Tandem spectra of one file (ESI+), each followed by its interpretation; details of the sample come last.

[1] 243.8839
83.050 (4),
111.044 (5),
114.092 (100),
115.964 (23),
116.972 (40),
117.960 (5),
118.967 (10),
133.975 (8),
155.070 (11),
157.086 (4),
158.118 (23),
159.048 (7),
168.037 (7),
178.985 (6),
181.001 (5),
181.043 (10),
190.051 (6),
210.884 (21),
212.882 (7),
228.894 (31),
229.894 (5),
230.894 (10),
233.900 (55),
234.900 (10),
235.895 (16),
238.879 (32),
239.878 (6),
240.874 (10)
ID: Likely inorganic or metal-containing ion. Confidence 0.80. RT = 10.9 min

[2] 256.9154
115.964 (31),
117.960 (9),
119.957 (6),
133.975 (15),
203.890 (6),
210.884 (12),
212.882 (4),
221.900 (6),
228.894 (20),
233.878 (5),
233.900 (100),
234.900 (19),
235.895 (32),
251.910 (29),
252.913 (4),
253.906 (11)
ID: Likely inorganic or metal-containing ion. Confidence 0.80. RT = 10.9 min

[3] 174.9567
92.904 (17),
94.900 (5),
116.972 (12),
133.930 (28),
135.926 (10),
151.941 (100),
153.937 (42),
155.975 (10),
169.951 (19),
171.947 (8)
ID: Likely inorganic or metal-containing ion. Confidence 0.80. RT = 10.9 min

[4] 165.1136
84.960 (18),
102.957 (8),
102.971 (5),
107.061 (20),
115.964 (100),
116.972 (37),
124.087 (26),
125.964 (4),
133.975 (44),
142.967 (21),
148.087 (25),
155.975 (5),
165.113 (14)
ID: The ion is C8H13N4+. A better scan would help confirm this. Some main peaks are unassigned, so the spectrum may be mixed. RT = 10.9 min

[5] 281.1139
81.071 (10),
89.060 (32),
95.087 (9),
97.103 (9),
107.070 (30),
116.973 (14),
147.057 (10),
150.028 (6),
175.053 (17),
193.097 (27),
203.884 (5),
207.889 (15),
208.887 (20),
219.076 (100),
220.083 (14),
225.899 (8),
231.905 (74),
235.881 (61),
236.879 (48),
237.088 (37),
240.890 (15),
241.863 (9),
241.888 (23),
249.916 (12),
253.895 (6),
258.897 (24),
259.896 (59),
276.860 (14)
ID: Small ions: 107.070 C4H11O3+, 89.060 C4H9O2+. Often a marker: 89.060 (polyethylene glycol unit); isomers are possible. No confident formula. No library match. RT = 10.9 min

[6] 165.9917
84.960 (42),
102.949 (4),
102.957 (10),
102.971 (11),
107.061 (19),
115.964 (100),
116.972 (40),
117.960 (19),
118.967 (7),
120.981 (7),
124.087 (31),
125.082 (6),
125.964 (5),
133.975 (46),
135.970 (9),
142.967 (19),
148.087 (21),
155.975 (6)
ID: Likely inorganic or metal-containing ion. Confidence 0.80. RT = 10.9 min

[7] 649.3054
83.050 (4) = C5H7O+,
103.076 (4) = C5H11O2+,
111.044 (17) = C6H7O2+,
155.070 (100),
156.076 (10),
173.081 (23) = C8H13O4+,
217.107 (29) = C10H17O5+,
605.281 (6) = C28H45O14+ loss of C2H4O,
649.308 (20) = C30H49O15+ (precursor)
ID: Best ion formula, uncertain: C30H49O15+. Confidence 0.66. RT = 11.0 min.
Possible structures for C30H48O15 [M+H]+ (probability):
  O=C1CCCCC(=O)OCCOCCOC(=O)CCCCC(=O)OCCOCCOC(=O)CCCCC(=O)OCCOCCO1 (in silico): 22%
  other: 78%

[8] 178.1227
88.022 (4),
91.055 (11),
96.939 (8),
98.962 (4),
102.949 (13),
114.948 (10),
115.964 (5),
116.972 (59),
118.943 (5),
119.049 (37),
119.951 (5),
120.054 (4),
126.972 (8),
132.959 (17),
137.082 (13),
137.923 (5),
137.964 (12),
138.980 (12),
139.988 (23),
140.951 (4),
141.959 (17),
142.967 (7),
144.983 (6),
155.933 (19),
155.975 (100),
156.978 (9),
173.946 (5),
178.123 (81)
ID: Likely inorganic or metal-containing ion. Confidence 0.80. RT = 11.0 min

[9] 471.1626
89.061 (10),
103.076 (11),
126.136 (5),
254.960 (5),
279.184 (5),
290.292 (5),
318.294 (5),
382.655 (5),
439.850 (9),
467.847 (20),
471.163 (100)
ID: Best ion formula, uncertain: C20H32KO10+. Another ion of the same compound would help confirm this. RT = 11.0 min

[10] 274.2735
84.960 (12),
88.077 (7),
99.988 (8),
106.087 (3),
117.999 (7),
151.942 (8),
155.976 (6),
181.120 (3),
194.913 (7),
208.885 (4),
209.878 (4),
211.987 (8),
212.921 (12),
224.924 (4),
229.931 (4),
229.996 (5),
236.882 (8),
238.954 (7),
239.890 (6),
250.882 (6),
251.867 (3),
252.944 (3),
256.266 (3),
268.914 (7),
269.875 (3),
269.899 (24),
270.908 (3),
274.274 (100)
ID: Likely inorganic or metal-containing ion. Confidence 0.80. RT = 11.0 min

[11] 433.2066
83.050 (6) = C5H7O+,
111.044 (15) = C6H7O2+,
127.075 (5) = C7H11O2+,
129.055 (5) = C6H9O3+,
155.070 (100),
156.073 (10),
173.081 (22) = C8H13O4+,
217.107 (16) = C10H17O5+,
389.180 (8) = C18H29O9+ loss of C2H4O,
433.207 (36) = C20H33O10+ (precursor)
ID: [M+H]+ of C20H32O10; best candidate, uncertain: 1,4,7,14,17,20-hexaoxacyclohexacosane-8,13,21,26-tetrone, O=C1CCCCC(=O)OCCOCCOC(=O)CCCCC(=O)OCCOCCO1. Likely class: Carboxylic acids and derivatives. Confidence 0.67. RT = 11.0 min.
Possible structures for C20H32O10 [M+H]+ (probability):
  1,4,7,14,17,20-hexaoxacyclohexacosane-8,13,21,26-tetrone, O=C1CCCCC(=O)OCCOCCOC(=O)CCCCC(=O)OCCOCCO1: 67%
  other: 33%

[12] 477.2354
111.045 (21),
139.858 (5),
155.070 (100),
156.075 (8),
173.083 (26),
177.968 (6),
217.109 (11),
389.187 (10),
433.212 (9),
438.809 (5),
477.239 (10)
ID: Best ion formula, uncertain: C22H37O11+. Another ion of the same compound would help confirm this. Confidence 0.70. RT = 11.0 min

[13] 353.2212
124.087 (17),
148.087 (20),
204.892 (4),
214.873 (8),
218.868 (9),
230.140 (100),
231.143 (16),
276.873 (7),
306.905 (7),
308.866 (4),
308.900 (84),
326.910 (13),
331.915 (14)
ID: Probably not a sample metabolite as such: magnesium adduct ion, MgC13H35N3O4S+. Confidence 0.71. RT = 11.0 min

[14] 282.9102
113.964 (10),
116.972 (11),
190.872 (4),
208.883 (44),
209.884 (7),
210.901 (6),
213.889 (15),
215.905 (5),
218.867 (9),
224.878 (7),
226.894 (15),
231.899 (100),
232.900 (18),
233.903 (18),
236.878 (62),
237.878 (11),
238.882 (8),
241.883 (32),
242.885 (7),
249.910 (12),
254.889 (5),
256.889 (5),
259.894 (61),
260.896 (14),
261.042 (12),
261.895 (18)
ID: Likely inorganic or metal-containing ion. Confidence 0.80. RT = 11.0 min

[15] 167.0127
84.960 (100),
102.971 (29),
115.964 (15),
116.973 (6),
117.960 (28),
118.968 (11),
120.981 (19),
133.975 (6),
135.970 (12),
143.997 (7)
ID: Likely inorganic or metal-containing ion. Confidence 0.80. RT = 11.0 min

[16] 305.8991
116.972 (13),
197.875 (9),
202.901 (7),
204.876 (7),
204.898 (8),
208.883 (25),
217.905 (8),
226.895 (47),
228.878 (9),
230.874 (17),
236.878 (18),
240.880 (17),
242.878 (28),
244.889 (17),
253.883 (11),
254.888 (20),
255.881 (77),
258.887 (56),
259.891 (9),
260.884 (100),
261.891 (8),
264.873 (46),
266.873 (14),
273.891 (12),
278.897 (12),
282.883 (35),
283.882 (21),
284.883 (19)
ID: Likely inorganic or metal-containing ion. Confidence 0.80. RT = 11.0 min

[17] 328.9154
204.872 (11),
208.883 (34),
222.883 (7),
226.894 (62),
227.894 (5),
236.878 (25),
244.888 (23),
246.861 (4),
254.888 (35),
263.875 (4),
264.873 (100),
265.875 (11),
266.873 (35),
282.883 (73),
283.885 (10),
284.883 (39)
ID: Likely inorganic or metal-containing ion. Confidence 0.80. RT = 11.0 min

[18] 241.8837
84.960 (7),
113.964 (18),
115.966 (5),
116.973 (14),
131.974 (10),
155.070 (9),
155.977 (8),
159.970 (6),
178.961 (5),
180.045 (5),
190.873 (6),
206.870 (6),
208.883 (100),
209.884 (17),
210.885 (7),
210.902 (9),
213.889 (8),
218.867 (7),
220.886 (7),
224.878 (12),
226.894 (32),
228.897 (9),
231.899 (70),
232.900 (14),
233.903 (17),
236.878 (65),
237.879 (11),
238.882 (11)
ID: Likely inorganic or metal-containing ion. Confidence 0.80. RT = 11.0 min

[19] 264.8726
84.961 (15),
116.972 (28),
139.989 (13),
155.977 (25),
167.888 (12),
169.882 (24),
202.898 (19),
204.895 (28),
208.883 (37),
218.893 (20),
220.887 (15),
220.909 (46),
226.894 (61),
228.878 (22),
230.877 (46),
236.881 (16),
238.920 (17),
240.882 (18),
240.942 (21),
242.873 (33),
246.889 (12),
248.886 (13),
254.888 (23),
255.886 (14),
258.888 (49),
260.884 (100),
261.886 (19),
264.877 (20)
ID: Likely inorganic or metal-containing ion. Confidence 0.80. RT = 11.0 min

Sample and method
Sample origin: Homo sapiens
Instrument: Q Exactive
Preparation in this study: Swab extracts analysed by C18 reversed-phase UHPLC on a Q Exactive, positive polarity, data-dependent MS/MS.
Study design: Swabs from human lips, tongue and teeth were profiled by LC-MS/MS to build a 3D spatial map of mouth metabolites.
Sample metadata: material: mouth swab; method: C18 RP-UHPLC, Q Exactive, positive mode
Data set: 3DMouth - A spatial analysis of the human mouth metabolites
Tags: Human, Swab, Mouth, Teeth
